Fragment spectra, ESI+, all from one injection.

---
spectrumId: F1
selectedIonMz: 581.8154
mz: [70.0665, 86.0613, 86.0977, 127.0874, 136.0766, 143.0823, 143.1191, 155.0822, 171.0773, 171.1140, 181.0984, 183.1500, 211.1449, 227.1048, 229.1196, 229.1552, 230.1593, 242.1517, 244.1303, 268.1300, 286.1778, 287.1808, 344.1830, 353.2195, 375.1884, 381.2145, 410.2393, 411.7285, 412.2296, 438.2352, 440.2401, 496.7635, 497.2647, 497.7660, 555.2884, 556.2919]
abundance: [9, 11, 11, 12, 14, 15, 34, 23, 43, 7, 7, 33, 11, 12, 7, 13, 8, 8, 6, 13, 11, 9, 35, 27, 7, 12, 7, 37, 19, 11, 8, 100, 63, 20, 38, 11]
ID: Fragments with one fitting formula: 171.1140 C8H15N2O2+, 171.0773 C7H11N2O3+, 155.0822 C7H11N2O2+, 143.1191 C7H15N2O+, 143.0823 C6H11N2O2+, 136.0766 C8H10NO+, 127.0874 C6H11N2O+. Retention time: 156 s.

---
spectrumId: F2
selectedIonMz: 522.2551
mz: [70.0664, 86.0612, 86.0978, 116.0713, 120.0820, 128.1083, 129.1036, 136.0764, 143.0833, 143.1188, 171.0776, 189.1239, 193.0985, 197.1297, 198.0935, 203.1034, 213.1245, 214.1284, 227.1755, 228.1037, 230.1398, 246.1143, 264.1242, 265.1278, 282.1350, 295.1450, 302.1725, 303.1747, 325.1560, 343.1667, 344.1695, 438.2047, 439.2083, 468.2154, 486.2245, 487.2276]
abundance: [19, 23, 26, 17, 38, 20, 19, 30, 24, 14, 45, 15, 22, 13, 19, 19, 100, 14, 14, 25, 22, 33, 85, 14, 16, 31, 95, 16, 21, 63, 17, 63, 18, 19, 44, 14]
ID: Tentative composition C24H36N5O8+. Confidence 0.56. Retention time: 162 s.
Assigned peaks: 343.1667 = C19H23N2O4+; 325.1560 = C19H21N2O3+; 302.1725 = C13H24N3O5+; 295.1450 = C18H19N2O2+; 282.1350 = C14H20NO5+; 264.1242 = C14H18NO4+; 246.1143 = C14H16NO3+; 230.1398 = C11H20NO4+; 228.1037 = C14H14NO2+; 213.1245 = C10H17N2O3+; 203.1034 = C8H15N2O4+; 198.0935 = C13H12NO+; 197.1297 = C10H17N2O2+; 193.0985 = C10H13N2O2+; 189.1239 = C8H17N2O3+; 171.0776 = C7H11N2O3+; 143.1188 = C7H15N2O+; 143.0833 = C6H11N2O2+; 136.0764 = C8H10NO+; 129.1036 = C6H13N2O+; 128.1083 = C7H14NO+; 120.0820 = C8H10N+; 116.0713 = C5H10NO2+; 86.0978 = C5H12N+; 86.0612 = C4H8NO+; 70.0664 = C4H8N+

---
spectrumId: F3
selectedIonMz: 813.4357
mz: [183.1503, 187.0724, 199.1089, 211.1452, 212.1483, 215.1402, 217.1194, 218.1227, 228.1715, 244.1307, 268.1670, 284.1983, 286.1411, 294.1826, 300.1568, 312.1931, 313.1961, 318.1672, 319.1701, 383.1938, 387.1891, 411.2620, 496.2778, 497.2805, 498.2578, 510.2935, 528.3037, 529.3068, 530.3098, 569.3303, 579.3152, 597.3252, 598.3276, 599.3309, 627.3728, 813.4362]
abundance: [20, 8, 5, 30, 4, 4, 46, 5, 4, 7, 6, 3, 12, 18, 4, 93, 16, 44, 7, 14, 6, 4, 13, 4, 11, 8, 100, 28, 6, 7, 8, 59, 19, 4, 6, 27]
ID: C36H61N8O13+; most likely C36H60N8O13 as [M+H]+. No structure assigned. Confidence 0.81. Retention time: 163 s.
Assigned peaks: 813.4362 = precursor; 318.1672 = C13H24N3O6+; 312.1931 = C15H26N3O4+; 294.1826 = C15H24N3O3+; 286.1411 = C12H20N3O5+; 268.1670 = C13H22N3O3+; 244.1307 = C10H18N3O4+; 217.1194 = C9H17N2O4+; 215.1402 = C10H19N2O3+; 211.1452 = C11H19N2O2+; 199.1089 = C9H15N2O3+; 187.0724 = C7H11N2O4+; 183.1503 = C10H19N2O+

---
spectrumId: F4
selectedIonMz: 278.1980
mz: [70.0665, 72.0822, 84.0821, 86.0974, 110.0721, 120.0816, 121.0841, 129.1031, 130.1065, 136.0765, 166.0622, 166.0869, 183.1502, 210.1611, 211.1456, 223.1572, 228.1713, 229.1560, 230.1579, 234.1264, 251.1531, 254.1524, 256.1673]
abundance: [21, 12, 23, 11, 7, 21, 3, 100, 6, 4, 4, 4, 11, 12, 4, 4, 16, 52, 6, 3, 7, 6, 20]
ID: Fragments with one fitting formula: 129.1031 C6H13N2O+, 110.0721 C5H8N3+, 86.0974 C5H12N+. Retention time: 164 s.

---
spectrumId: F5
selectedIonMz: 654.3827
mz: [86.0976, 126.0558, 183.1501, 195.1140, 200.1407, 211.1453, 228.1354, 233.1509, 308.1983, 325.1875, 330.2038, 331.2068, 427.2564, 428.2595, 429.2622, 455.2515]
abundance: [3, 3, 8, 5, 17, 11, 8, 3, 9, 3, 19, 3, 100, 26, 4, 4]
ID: Tentatively CCC(C)C(NC(=O)C(N)CC(N)=O)C(=O)N1CCCC1C(=O)N1CCCC1C(=O)NC(CC(C)C)C(=O)NC(C(=O)O)C(C)O or a related isomer (C30H51N7O9, [M+H]+). Likely class: Polypeptides. Confidence 0.52. Retention time: 171 s.
Ranked candidates for C30H51N7O9 [M+H]+: 0.37 CCC(C)C(NC(=O)C(N)CC(N)=O)C(=O)N1CCCC1C(=O)N1CCCC1C(=O)NC(CC(C)C)C(=O)NC(C(=O)O)C(C)O; 0.06 CC(C)CC(NC(=O)C1CCCN1C(=O)C1CCCN1C(=O)C(CC(C)C)NC(=O)C(N)CC(N)=O)C(=O)NC(C(=O)O)C(C)O; 0.57 other
Assigned peaks: 330.2038 = C15H28N3O5+; 308.1983 = C16H26N3O3+; 228.1354 = C10H18N3O3+; 211.1453 = C11H19N2O2+; 200.1407 = C9H18N3O2+; 195.1140 = C10H15N2O2+; 183.1501 = C10H19N2O+

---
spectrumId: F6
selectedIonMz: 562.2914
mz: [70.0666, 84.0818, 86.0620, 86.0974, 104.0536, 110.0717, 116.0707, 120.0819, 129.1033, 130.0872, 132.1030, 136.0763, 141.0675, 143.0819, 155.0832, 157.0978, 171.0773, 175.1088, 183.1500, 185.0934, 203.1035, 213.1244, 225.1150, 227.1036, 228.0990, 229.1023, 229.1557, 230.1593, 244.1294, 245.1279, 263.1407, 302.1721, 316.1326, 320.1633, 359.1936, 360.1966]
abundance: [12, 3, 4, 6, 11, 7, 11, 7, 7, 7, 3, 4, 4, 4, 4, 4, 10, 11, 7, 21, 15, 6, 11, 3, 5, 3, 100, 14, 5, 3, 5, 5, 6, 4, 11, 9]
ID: C24H44N5O8S+; most likely C24H43N5O8S as [M+H]+. No structure assigned. Confidence 0.84. Retention time: 171 s.
Assigned peaks: 360.1966 = C16H30N3O4S+; 302.1721 = C13H24N3O5+; 263.1407 = C14H19N2O3+; 229.1557 = C11H21N2O3+; 228.0990 = C9H14N3O4+; 225.1150 = C13H13N4+; 213.1244 = C10H17N2O3+; 203.1035 = C8H15N2O4+; 185.0934 = C8H13N2O3+; 183.1500 = C10H19N2O+; 175.1088 = C7H15N2O3+; 171.0773 = C7H11N2O3+; 157.0978 = C7H13N2O2+; 143.0819 = C6H11N2O2+; 136.0763 = C8H10NO+; 130.0872 = C6H12NO2+; 129.1033 = C6H13N2O+; 120.0819 = C8H10N+; 116.0707 = C5H10NO2+; 110.0717 = C5H8N3+; 104.0536 = C4H10NS+; 86.0974 = C5H12N+

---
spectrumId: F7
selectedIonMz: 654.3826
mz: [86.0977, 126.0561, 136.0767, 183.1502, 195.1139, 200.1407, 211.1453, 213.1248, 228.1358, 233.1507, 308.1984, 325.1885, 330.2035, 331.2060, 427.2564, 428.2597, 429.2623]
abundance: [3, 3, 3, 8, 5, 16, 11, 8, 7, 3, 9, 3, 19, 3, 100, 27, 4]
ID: Tentatively CCC(C)C(NC(=O)C(N)CC(N)=O)C(=O)N1CCCC1C(=O)N1CCCC1C(=O)NC(CC(C)C)C(=O)NC(C(=O)O)C(C)O or a related isomer (C30H51N7O9, [M+H]+). Likely class: Polypeptides. Confidence 0.52. Retention time: 173 s.
Ranked candidates for C30H51N7O9 [M+H]+: 0.37 CCC(C)C(NC(=O)C(N)CC(N)=O)C(=O)N1CCCC1C(=O)N1CCCC1C(=O)NC(CC(C)C)C(=O)NC(C(=O)O)C(C)O; 0.06 CC(C)CC(NC(=O)C1CCCN1C(=O)C1CCCN1C(=O)C(CC(C)C)NC(=O)C(N)CC(N)=O)C(=O)NC(C(=O)O)C(C)O; 0.57 other
Assigned peaks: 330.2035 = C15H28N3O5+; 308.1984 = C16H26N3O3+; 228.1358 = C10H18N3O3+; 213.1248 = C10H17N2O3+; 211.1453 = C11H19N2O2+; 200.1407 = C9H18N3O2+; 195.1139 = C10H15N2O2+; 183.1502 = C10H19N2O+

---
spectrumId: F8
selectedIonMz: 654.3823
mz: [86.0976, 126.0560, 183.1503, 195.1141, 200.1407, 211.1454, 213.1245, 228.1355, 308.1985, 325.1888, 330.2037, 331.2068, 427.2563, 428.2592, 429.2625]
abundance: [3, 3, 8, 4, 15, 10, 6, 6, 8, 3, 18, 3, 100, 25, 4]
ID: Tentatively CCC(C)C(NC(=O)C(N)CC(N)=O)C(=O)N1CCCC1C(=O)N1CCCC1C(=O)NC(CC(C)C)C(=O)NC(C(=O)O)C(C)O or a related isomer (C30H51N7O9, [M+H]+). Likely class: Polypeptides. Confidence 0.52. Retention time: 175 s.
Ranked candidates for C30H51N7O9 [M+H]+: 0.37 CCC(C)C(NC(=O)C(N)CC(N)=O)C(=O)N1CCCC1C(=O)N1CCCC1C(=O)NC(CC(C)C)C(=O)NC(C(=O)O)C(C)O; 0.06 CC(C)CC(NC(=O)C1CCCN1C(=O)C1CCCN1C(=O)C(CC(C)C)NC(=O)C(N)CC(N)=O)C(=O)NC(C(=O)O)C(C)O; 0.57 other
Assigned peaks: 330.2037 = C15H28N3O5+; 308.1985 = C16H26N3O3+; 228.1355 = C10H18N3O3+; 213.1245 = C10H17N2O3+; 211.1454 = C11H19N2O2+; 200.1407 = C9H18N3O2+; 195.1141 = C10H15N2O2+; 183.1503 = C10H19N2O+

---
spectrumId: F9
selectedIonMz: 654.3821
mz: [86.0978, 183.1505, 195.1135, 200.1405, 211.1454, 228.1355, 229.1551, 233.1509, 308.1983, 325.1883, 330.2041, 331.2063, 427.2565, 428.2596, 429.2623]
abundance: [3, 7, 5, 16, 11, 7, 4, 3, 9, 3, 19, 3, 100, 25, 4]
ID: Tentatively CCC(C)C(NC(=O)C(N)CC(N)=O)C(=O)N1CCCC1C(=O)N1CCCC1C(=O)NC(CC(C)C)C(=O)NC(C(=O)O)C(C)O or a related isomer (C30H51N7O9, [M+H]+). Confidence 0.52. Retention time: 177 s.
Ranked candidates for C30H51N7O9 [M+H]+: 0.37 CCC(C)C(NC(=O)C(N)CC(N)=O)C(=O)N1CCCC1C(=O)N1CCCC1C(=O)NC(CC(C)C)C(=O)NC(C(=O)O)C(C)O; 0.06 CC(C)CC(NC(=O)C1CCCN1C(=O)C1CCCN1C(=O)C(CC(C)C)NC(=O)C(N)CC(N)=O)C(=O)NC(C(=O)O)C(C)O; 0.57 other
Assigned peaks: 330.2041 = C15H28N3O5+; 308.1983 = C16H26N3O3+; 228.1355 = C10H18N3O3+; 211.1454 = C11H19N2O2+; 200.1405 = C9H18N3O2+; 195.1135 = C10H15N2O2+; 183.1505 = C10H19N2O+

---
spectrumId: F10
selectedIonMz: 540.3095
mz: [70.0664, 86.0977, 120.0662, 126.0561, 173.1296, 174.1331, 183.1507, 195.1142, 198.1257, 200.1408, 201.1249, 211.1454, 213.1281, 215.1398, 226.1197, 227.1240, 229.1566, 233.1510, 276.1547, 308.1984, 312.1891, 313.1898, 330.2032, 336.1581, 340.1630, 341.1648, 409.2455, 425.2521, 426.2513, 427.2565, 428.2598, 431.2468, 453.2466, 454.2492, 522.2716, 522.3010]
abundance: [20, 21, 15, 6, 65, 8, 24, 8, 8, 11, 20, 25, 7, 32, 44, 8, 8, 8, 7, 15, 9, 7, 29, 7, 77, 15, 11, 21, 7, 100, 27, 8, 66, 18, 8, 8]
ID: Fragments with one fitting formula: 173.1296 C8H17N2O2+, 126.0561 C6H8NO2+, 120.0662 C4H10NO3+, 86.0977 C5H12N+. Often a marker: 86.0977 (leucine or isoleucine immonium); isomers are possible. Retention time: 184 s.

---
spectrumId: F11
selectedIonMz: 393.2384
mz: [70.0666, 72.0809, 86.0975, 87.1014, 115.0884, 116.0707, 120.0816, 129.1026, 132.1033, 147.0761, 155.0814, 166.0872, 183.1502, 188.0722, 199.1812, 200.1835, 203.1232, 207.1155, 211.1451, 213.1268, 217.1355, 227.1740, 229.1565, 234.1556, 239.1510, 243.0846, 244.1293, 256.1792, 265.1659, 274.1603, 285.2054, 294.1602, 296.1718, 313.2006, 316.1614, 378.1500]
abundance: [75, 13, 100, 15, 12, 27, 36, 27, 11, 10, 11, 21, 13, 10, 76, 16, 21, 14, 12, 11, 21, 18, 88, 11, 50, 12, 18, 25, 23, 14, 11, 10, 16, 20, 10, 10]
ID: Fragments with one fitting formula: 132.1033 C6H14NO2+, 120.0816 C8H10N+, 116.0707 C5H10NO2+, 86.0975 C5H12N+, 72.0809 C4H10N+. Often a marker: 120.0816 (phenylalanine immonium), 86.0975 (leucine or isoleucine immonium); isomers are possible. Retention time: 185 s.

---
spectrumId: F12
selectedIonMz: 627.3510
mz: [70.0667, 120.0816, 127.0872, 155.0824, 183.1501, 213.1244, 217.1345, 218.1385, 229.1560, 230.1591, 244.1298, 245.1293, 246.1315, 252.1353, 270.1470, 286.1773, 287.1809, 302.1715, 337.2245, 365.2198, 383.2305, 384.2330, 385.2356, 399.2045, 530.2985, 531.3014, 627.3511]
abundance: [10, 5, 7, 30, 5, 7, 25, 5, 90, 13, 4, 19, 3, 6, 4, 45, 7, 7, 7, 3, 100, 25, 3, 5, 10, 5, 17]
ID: Likely Isoleucine, L-prolyl-phenylalanyl-prolylglycyl-prolyl-, CCC(C)C(NC(=O)C1CCCN1C(=O)CNC(=O)C1CCCN1C(=O)C(Cc1ccccc1)NC(=O)C1CCCN1)C(=O)O or a close isomer (C32H46N6O7, [M+H]+). Likely class: Polypeptides. Confidence 0.70. Retention time: 187 s.
Ranked candidates for C32H46N6O7 [M+H]+: 0.70 Isoleucine, L-prolyl-phenylalanyl-prolylglycyl-prolyl-, CCC(C)C(NC(=O)C1CCCN1C(=O)CNC(=O)C1CCCN1C(=O)C(Cc1ccccc1)NC(=O)C1CCCN1)C(=O)O; 0.03 CC(C)CC(NC(=O)C1CCCN1C(=O)CNC(=O)C1CCCN1C(=O)C(Cc1ccccc1)NC(=O)C1CCCN1)C(=O)O (in silico); 0.27 other
Assigned peaks: 627.3511 = precursor; 530.2985 = C27H40N5O6+ (C5H7NO lost); 399.2045 = C21H27N4O4+; 383.2305 = C18H31N4O5+; 286.1773 = C13H24N3O4+; 270.1470 = C12H20N3O4+; 252.1353 = C12H18N3O3+; 245.1293 = C14H17N2O2+; 229.1560 = C11H21N2O3+; 217.1345 = C13H17N2O+; 213.1244 = C10H17N2O3+; 183.1501 = C10H19N2O+; 155.0824 = C7H11N2O2+; 127.0872 = C6H11N2O+; 120.0816 = C8H10N+

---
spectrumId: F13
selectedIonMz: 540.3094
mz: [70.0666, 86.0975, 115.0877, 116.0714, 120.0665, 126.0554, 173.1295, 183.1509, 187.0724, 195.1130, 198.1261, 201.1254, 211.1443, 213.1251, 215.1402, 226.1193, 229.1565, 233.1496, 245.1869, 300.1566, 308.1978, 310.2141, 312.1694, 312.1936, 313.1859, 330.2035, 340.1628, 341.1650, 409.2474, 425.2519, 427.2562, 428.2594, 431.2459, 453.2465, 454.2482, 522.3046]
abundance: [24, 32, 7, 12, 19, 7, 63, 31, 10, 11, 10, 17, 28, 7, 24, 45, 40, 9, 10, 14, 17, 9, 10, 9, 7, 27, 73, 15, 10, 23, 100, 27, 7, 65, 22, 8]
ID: Fragments with one fitting formula: 173.1295 C8H17N2O2+, 120.0665 C4H10NO3+, 116.0714 C5H10NO2+, 115.0877 C5H11N2O+, 86.0975 C5H12N+. Often a marker: 86.0975 (leucine or isoleucine immonium); isomers are possible. Retention time: 188 s.

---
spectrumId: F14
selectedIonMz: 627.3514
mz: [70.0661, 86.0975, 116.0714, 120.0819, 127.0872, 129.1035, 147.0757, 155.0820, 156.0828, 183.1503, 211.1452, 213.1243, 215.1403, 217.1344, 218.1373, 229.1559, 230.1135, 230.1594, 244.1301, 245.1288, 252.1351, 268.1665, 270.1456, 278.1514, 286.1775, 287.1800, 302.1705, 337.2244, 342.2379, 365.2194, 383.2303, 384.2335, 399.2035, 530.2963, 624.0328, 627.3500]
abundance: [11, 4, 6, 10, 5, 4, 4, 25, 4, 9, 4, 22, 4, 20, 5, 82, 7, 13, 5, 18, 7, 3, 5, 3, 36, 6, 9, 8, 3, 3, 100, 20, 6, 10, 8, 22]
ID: Tentatively Isoleucine, L-prolyl-phenylalanyl-prolylglycyl-prolyl-, CCC(C)C(NC(=O)C1CCCN1C(=O)CNC(=O)C1CCCN1C(=O)C(Cc1ccccc1)NC(=O)C1CCCN1)C(=O)O or a related isomer (C32H46N6O7, [M+H]+). Likely class: Polypeptides. Confidence 0.69. Retention time: 190 s.
Ranked candidates for C32H46N6O7 [M+H]+: 0.69 Isoleucine, L-prolyl-phenylalanyl-prolylglycyl-prolyl-, CCC(C)C(NC(=O)C1CCCN1C(=O)CNC(=O)C1CCCN1C(=O)C(Cc1ccccc1)NC(=O)C1CCCN1)C(=O)O; 0.03 CC(C)CC(NC(=O)C1CCCN1C(=O)CNC(=O)C1CCCN1C(=O)C(Cc1ccccc1)NC(=O)C1CCCN1)C(=O)O (in silico); 0.28 other
Assigned peaks: 627.3500 = precursor; 399.2035 = C21H27N4O4+; 383.2303 = C18H31N4O5+; 286.1775 = C13H24N3O4+; 270.1456 = C12H20N3O4+; 252.1351 = C12H18N3O3+; 245.1288 = C12H15N5O+•; 244.1301 = C10H18N3O4+; 229.1559 = C11H21N2O3+; 217.1344 = C13H17N2O+; 213.1243 = C10H17N2O3+; 211.1452 = C11H19N2O2+; 183.1503 = C10H19N2O+; 155.0820 = C7H11N2O2+; 127.0872 = C6H11N2O+; 120.0819 = C8H10N+; 116.0714 = C5H10NO2+; 70.0661 = C4H8N+

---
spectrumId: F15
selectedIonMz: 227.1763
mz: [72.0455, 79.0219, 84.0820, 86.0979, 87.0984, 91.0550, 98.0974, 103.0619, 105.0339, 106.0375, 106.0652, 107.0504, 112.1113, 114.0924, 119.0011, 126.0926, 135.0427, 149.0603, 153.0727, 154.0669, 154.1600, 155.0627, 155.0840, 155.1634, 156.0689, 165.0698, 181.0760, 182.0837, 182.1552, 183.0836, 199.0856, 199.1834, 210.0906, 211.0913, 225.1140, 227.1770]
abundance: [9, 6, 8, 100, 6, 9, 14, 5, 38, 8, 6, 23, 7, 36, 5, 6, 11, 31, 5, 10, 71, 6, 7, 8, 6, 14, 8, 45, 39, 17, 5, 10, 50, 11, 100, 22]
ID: C12H23N2O2+; most likely C12H22N2O2 as [M+H]+. No structure assigned. Likely class: Carboxylic acids and derivatives. A better scan would help confirm this. Confidence 0.93. Retention time: 197 s.
Ranked candidates for C12H22N2O2 [M+H]+: 0.46 Cyclo(L-leucyl-leucyl), CC(C)CC1NC(=O)C(CC(C)C)NC1=O; 0.04 Cyclo-(Leu-Ile), CCC(C)C1N=C(O)C(CC(C)C)N=C1O; 0.50 other
Assigned peaks: 227.1770 = precursor; 182.1552 = C11H20NO+ (CH3NO lost); 154.1600 = C10H20N+ (C2H3NO2 lost); 126.0926 = C7H12NO+; 114.0924 = C6H12NO+; 107.0504 = C7H7O+; 106.0652 = C7H8N+; 105.0339 = C7H5O+; 98.0974 = C6H12N+; 91.0550 = C7H7+; 86.0979 = C5H12N+; 84.0820 = C5H10N+; 72.0455 = C3H6NO+

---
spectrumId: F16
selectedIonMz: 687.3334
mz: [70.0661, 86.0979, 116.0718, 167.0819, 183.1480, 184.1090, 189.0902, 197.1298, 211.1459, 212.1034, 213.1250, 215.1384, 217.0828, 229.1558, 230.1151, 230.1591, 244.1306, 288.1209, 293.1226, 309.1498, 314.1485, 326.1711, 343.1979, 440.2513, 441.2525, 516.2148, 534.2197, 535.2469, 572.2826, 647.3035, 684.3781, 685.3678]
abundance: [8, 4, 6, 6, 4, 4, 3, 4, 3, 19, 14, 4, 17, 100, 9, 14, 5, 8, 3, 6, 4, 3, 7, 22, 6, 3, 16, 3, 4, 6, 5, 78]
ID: Fragments with one fitting formula: 116.0718 C5H10NO2+, 70.0661 C4H8N+. Retention time: 197 s.

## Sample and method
Species: Bacteroides vulgatus
Mass spectrometer: impact HD
Study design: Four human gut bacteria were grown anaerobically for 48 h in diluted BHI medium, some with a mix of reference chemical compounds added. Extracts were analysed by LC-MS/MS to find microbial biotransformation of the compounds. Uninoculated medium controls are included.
Strain: ATCC 8482
Setting: anaerobic
Material: bacterial culture
Extract: methanol-water (1:1)
Time: 48 h
Treatment: reference chemical compound mix
Medium: diluted BHI
Project: Human Gut Bacteria Pilot Biotransformation 48h
